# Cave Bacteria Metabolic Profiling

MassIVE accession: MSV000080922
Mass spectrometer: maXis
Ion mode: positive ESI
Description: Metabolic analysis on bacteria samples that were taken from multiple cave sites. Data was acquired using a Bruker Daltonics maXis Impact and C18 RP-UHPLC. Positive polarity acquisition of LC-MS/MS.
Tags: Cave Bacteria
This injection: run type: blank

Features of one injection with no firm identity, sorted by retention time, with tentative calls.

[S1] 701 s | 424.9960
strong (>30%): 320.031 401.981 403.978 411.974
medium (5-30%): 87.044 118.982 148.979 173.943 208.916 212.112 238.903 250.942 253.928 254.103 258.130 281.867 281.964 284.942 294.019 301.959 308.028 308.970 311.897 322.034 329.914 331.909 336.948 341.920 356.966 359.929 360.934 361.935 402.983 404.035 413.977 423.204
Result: Small ions: 87.044 C4H7O2+.

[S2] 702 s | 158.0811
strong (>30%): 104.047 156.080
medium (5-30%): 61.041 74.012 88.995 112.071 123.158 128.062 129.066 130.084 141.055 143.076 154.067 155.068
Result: Composition C7H12NO3+; not identified further. A better scan would help confirm this. Some main peaks are unassigned, so the spectrum may be mixed.

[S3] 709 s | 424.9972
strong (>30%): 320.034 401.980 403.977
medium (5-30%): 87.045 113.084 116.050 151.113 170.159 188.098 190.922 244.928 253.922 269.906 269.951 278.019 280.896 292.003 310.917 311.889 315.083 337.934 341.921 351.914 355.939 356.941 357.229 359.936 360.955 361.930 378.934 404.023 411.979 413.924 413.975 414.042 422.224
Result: Small ions: 87.045 C4H7O2+.

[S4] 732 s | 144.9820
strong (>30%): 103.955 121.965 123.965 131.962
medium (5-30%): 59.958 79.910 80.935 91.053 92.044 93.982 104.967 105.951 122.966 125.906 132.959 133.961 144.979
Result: Reads as inorganic or metal-containing ion.

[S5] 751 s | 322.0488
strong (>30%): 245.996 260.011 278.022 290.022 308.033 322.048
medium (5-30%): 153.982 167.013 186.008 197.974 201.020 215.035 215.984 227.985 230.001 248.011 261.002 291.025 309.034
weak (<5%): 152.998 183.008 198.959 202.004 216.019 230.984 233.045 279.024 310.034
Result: Formula candidates: C13H12N3O5S+, score 0.66. Top candidate: [M+H]+ of C13H11N3O5S. If C13H12N3O5S+: peaks explained: 308.033 C12H10N3O5S+, 290.022 C12H8N3O4S+, 278.022 C11H8N3O4S+, 260.011 C11H6N3O3S+, 248.011 C10H6N3O3S+, 153.982 C2H4NO5S+. Mass differences fit CH4O to 290.022.

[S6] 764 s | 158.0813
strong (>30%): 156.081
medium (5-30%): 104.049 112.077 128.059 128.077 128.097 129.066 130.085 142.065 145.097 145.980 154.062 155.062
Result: Best ion formula, uncertain: C7H12NO3+. A better scan would help confirm this. Some main peaks are unassigned, so the spectrum may be mixed.

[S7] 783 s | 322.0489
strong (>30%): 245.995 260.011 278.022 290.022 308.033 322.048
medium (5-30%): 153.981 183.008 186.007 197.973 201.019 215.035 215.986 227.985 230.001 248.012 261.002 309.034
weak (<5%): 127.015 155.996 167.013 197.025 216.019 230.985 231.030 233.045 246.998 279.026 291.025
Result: Formula candidates: C13H12N3O5S+, score 0.64. Top candidate: [M+H]+ of C13H11N3O5S. If C13H12N3O5S+: fragment formulas: 308.033 C12H10N3O5S+, 290.022 C12H8N3O4S+, 278.022 C11H8N3O4S+, 260.011 C11H6N3O3S+, 248.012 C10H6N3O3S+, 153.981 C2H4NO5S+. Mass differences fit CH4O to 290.022.

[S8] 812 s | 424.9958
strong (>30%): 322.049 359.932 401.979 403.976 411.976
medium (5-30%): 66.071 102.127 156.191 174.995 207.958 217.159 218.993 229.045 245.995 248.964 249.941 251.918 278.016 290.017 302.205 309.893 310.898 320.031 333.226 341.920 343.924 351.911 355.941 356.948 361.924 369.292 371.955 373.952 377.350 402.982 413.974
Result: Mass differences fit C6H8O6 to 248.964. Small ions: 102.127 C6H16N+.

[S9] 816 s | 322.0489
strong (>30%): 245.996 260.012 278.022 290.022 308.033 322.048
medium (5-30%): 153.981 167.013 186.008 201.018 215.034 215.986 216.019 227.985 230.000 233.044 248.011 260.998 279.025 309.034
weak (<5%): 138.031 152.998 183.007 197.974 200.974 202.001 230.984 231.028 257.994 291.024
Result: Formula candidates: C13H12N3O5S+, score 0.53. Top candidate: [M+H]+ of C13H11N3O5S. If C13H12N3O5S+: fragments: 308.033 C12H10N3O5S+, 290.022 C12H8N3O4S+, 278.022 C11H8N3O4S+, 260.012 C11H6N3O3S+, 248.011 C10H6N3O3S+, 233.044 C12H9O5+, 215.034 C12H7O4+, 153.981 C2H4NO5S+. Mass differences fit CH4O to 290.022.

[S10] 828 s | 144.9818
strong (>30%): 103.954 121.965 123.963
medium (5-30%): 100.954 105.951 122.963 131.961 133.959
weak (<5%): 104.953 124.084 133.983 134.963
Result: Reads as inorganic or metal-containing ion.

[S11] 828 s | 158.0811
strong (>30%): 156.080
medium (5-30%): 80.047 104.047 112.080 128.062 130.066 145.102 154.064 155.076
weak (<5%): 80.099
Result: Best ion formula, uncertain: C7H12NO3+. A better scan would help confirm this. Some main peaks are unassigned, so the spectrum may be mixed.

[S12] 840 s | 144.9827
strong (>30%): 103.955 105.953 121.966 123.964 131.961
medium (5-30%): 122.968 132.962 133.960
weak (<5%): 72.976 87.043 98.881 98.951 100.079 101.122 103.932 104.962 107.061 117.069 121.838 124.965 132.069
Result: Reads as inorganic or metal-containing ion.
